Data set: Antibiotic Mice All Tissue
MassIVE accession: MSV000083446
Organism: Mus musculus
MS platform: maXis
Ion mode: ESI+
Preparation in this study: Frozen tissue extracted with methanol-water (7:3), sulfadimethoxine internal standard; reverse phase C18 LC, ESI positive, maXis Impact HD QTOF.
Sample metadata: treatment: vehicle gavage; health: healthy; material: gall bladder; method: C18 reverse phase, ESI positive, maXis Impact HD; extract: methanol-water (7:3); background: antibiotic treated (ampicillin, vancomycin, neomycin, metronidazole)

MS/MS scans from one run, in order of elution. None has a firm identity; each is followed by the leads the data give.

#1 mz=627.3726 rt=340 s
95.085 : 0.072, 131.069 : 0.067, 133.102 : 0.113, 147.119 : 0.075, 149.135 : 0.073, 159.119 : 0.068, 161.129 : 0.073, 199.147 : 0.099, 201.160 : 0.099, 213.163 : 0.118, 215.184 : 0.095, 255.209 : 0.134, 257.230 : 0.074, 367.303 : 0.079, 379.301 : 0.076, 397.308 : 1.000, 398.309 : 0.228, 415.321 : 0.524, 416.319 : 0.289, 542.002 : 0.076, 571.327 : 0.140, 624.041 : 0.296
Ion C33H55O11+, likely [M+H]+ of C33H54O11; structure open. (p = 0.78).
Peak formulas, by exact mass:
m/z 95.085 C7H11+
m/z 199.147 C15H19+
m/z 213.163 C16H21+
m/z 255.209 C19H27+
m/z 397.308 C27H41O2+
m/z 415.321 C27H43O3+

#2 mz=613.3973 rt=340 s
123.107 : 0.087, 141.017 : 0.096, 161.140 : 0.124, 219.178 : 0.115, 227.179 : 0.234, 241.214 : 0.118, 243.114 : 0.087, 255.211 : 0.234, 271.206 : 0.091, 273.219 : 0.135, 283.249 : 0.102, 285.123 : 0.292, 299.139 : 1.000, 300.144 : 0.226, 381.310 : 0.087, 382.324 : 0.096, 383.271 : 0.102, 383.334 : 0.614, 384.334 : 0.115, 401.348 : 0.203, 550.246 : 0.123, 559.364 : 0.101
Precursor loses 3 H2O to 559.364. By mass alone: 161.140 C6H17N4O+.

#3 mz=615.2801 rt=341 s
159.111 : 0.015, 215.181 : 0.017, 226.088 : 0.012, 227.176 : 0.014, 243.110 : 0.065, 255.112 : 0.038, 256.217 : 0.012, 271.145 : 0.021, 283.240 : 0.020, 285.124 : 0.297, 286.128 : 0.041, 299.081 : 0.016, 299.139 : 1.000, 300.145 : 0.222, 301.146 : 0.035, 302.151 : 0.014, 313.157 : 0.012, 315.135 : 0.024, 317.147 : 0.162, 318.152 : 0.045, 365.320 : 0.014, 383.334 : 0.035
Best ion formula, uncertain: C34H39N4O7+. (p = 0.62).
Peak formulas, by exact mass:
m/z 285.124 C16H17N2O3+
m/z 299.139 C17H19N2O3+
m/z 317.147 C17H21N2O4+

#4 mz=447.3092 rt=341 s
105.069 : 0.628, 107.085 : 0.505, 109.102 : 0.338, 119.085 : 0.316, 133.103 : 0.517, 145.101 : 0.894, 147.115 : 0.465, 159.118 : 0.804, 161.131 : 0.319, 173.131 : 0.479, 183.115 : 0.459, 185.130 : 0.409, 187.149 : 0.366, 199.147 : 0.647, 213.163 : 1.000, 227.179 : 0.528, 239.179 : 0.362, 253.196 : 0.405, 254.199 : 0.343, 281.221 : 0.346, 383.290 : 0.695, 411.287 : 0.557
Ion formula C27H43O5+; adduct and structure open.

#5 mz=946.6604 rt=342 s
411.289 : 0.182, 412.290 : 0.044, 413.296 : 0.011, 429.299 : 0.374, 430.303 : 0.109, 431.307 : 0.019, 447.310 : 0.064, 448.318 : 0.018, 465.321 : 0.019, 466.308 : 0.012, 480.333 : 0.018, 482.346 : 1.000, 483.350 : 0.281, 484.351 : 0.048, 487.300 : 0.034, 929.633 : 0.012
Best ion formula, uncertain: C54H92NO12+. Another ion of the same compound would help confirm this. (p = 0.60).
Peak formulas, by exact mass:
m/z 411.289 C27H39O3+
m/z 429.299 C27H41O4+
m/z 447.310 C27H43O5+
m/z 482.346 C27H48NO6+

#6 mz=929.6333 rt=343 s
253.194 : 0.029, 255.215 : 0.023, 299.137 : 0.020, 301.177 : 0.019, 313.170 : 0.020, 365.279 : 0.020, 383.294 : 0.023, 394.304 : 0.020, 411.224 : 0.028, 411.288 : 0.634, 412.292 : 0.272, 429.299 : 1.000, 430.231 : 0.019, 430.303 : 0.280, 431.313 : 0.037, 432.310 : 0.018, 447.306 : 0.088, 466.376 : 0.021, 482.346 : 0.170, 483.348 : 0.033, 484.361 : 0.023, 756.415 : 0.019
Ion C54H89O12+, likely [2M+H]+ of C27H44O6; structure open. Class: Steroids and steroid derivatives. Another ion of the same compound would help confirm this. (p = 0.76).
Peak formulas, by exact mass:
m/z 411.288 C27H39O3+
m/z 429.299 C27H41O4+

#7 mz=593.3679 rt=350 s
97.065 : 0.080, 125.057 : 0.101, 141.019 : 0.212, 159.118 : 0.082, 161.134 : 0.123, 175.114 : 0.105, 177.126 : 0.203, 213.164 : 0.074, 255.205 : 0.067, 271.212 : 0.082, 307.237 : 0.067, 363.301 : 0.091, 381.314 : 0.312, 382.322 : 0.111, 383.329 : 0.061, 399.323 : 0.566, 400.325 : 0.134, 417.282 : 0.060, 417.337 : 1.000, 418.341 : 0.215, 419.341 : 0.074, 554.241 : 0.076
Ion C33H53O9+, likely [M+H]+ of C33H52O9; structure open. A better scan would help confirm this. (p = 0.91).
Peak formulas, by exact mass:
m/z 97.065 C6H9O+
m/z 213.164 C16H21+
m/z 381.314 C27H41O+
m/z 382.322 C27H42O+•
m/z 383.329 C27H43O+
m/z 399.323 C27H43O2+
m/z 417.282 C22H41O7+
m/z 417.337 C27H45O3+

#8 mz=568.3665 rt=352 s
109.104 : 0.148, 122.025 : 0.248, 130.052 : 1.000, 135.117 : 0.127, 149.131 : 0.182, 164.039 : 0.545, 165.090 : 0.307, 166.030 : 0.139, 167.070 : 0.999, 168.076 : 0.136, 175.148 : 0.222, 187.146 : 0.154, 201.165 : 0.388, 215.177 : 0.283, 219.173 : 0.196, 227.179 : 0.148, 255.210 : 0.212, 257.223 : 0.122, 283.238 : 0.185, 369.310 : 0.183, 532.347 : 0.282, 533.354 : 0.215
By mass alone: 135.117 C10H15+.

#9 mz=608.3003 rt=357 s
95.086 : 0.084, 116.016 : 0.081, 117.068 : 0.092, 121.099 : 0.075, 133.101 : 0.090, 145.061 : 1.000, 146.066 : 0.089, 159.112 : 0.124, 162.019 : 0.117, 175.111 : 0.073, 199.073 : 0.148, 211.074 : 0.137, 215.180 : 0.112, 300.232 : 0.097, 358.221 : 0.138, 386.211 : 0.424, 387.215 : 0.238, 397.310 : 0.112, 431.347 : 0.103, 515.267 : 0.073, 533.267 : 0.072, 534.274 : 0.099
By mass alone: 133.101 C10H13+, 95.086 C7H11+.

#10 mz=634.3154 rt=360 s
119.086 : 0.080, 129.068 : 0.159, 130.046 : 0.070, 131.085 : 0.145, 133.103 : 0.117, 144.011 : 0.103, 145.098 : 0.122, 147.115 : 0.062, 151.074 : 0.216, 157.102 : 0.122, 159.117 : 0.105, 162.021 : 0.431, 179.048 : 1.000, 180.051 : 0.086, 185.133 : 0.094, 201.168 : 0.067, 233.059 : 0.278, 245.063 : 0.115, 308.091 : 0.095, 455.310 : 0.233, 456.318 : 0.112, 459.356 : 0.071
Best ion formula, uncertain: C32H48N3O8S+. (p = 0.69).
Peak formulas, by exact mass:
m/z 119.086 C9H11+
m/z 131.085 C10H11+
m/z 144.011 C5H6NO2S+
m/z 151.074 C7H9N3O+•
m/z 162.021 C5H8NO3S+
m/z 185.133 C14H17+

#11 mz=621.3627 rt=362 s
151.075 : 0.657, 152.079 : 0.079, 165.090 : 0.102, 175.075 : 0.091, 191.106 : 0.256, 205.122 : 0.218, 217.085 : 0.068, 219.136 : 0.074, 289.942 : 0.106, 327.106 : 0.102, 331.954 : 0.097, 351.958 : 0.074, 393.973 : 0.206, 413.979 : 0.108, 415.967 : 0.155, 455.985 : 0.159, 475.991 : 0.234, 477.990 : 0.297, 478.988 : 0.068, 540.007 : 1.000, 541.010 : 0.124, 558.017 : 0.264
Ion C34H53O10+, likely [M+H]+ of C34H52O10; structure open. Some main peaks are unassigned, so the spectrum may be mixed.

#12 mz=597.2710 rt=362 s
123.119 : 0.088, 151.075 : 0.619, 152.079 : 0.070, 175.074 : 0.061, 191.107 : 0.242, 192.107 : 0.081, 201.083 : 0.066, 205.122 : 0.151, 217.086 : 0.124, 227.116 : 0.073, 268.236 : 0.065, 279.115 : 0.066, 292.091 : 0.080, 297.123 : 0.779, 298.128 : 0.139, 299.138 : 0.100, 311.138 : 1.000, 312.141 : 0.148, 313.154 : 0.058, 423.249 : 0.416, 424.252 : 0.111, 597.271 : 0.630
Ion C34H37N4O6+, likely [M+H]+ of C34H36N4O6; structure open. (p = 0.78).
Peak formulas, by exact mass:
m/z 151.075 C9H11O2+
m/z 191.107 C12H15O2+
m/z 205.122 C13H17O2+
m/z 217.086 C13H13O3+
m/z 227.116 C14H15N2O+
m/z 279.115 C22H15+
m/z 292.091 C13H14N3O5+
m/z 297.123 C17H17N2O3+
m/z 299.138 C17H19N2O3+
m/z 311.138 C18H19N2O3+
m/z 313.154 C18H21N2O3+
m/z 597.271 C34H37N4O6+ (precursor)
Chance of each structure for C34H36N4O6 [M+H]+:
C=CC1=C(C)C(C=c2[nH]c(=Cc3[nH]c(C=C4NC(=O)C(C)=C4C=C)c(C)c3CCC(=O)OC)c(CCC(=O)O)c2C)=NC1=O (in silico) 0.07
C=CC1=C(C)C(C=c2[nH]c(=Cc3[nH]c(C=C4NC(=O)C(C)=C4C=C)c(C)c3CCC(=O)O)c(CCC(=O)OC)c2C)=NC1=O (in silico) 0.05
other 0.88

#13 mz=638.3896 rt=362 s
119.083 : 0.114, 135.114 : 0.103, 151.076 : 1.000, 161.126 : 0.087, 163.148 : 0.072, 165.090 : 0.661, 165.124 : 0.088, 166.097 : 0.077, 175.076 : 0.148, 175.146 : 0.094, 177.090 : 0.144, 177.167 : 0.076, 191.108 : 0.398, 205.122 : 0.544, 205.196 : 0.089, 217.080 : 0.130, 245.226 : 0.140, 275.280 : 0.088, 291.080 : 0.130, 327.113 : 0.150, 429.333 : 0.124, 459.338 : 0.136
Best ion formula, uncertain: C34H56NO10+. Another ion of the same compound would help confirm this.

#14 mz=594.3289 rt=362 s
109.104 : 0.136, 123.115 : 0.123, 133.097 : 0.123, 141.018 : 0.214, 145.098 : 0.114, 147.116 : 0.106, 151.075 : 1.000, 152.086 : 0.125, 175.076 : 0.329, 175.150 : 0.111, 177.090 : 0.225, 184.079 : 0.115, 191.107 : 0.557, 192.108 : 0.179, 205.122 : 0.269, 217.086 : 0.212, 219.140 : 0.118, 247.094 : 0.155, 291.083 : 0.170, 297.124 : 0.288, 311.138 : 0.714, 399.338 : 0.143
Ion formula C31H48NO10+; adduct and structure open. A better scan would help confirm this.

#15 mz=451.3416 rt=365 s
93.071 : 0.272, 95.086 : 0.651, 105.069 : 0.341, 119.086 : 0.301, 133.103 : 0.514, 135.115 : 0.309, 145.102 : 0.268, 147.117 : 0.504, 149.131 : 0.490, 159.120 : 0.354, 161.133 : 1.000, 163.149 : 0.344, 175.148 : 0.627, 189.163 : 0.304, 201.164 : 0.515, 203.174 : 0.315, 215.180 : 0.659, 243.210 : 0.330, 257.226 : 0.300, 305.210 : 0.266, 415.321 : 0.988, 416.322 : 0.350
Best ion formula, uncertain: C27H47O5+. This spectrum alone may not be enough to confirm it.

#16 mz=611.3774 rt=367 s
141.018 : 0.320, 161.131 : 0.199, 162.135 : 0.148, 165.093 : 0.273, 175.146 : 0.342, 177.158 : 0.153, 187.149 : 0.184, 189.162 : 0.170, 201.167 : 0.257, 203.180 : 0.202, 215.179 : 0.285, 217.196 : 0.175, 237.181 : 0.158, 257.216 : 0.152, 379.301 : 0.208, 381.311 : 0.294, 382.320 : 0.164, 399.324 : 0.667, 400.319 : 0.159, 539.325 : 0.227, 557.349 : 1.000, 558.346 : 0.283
Ion formula C33H55O10+; adduct and structure open. A better scan would help confirm this.

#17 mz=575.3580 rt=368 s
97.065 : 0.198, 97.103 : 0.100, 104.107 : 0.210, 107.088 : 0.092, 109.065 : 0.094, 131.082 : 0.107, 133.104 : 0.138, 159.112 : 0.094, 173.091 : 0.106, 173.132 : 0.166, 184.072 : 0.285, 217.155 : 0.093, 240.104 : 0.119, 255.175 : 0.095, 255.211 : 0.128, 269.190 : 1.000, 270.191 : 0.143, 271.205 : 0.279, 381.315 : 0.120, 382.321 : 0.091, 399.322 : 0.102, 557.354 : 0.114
Best ion formula, uncertain: C33H51O8+. (p = 0.83).
Peak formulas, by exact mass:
m/z 97.065 C6H9O+
m/z 109.065 C7H9O+
m/z 173.132 C13H17+
m/z 184.072 C9H12O4+•
m/z 255.211 C19H27+
m/z 269.190 C19H25O+
m/z 271.205 C19H27O+
m/z 381.315 C27H41O+
m/z 399.322 C27H43O2+

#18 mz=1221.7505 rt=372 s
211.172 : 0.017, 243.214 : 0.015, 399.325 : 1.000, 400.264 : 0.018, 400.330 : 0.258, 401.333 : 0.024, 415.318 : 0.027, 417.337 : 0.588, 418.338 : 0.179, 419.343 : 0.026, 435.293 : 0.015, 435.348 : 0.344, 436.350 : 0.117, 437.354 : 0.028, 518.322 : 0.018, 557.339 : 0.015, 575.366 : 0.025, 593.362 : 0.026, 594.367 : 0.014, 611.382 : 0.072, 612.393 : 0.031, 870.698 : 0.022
Ion C66H109O20+, likely [2M+H]+ of C33H54O10; structure open. Another ion of the same compound would help confirm this. (p = 0.83).
Peak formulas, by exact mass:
m/z 399.325 C27H43O2+
m/z 417.337 C27H45O3+
m/z 435.348 C27H47O4+

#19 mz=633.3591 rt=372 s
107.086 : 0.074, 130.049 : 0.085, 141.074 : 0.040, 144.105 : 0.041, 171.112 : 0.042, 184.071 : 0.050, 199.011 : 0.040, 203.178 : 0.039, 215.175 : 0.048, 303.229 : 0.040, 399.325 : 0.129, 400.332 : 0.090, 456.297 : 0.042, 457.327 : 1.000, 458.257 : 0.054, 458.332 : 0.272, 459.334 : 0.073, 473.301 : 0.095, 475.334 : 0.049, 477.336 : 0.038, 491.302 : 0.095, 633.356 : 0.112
Ion C33H54NaO10+, likely [M+Na]+ of C33H54O10; structure open. (p = 0.81).
Peak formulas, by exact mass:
m/z 107.086 C8H11+
m/z 303.229 C18H32NaO2+
m/z 399.325 C27H43O2+
m/z 457.327 C27H46NaO4+
m/z 633.356 C33H54NaO10+ (precursor)

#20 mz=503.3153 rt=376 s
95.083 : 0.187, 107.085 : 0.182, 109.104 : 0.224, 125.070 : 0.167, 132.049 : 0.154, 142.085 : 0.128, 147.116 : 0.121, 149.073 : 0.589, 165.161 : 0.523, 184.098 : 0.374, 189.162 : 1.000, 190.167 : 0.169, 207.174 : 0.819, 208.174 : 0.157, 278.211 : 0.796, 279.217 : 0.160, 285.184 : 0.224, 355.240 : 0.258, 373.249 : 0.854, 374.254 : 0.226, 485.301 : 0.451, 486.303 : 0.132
By mass alone: 147.116 C11H15+, 107.085 C8H11+.

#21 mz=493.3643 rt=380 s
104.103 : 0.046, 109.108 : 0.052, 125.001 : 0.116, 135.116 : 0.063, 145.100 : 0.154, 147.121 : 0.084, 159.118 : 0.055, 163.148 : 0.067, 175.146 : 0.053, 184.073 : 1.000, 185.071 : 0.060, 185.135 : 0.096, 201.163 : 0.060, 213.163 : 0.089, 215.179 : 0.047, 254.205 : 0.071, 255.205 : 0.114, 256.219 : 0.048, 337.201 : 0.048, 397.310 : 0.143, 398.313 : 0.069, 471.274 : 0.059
By mass alone: 163.148 C12H19+, 145.100 C11H13+, 135.116 C10H15+.

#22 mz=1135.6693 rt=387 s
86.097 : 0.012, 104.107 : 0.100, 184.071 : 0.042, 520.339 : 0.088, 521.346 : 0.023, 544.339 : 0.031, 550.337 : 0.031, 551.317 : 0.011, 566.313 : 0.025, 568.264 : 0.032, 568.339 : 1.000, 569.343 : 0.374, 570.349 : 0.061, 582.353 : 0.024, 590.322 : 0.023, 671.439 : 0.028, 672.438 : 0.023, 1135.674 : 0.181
Ion formula C60H101N2O14P2+; adduct and structure open. Some main peaks are unassigned, so the spectrum may be mixed.
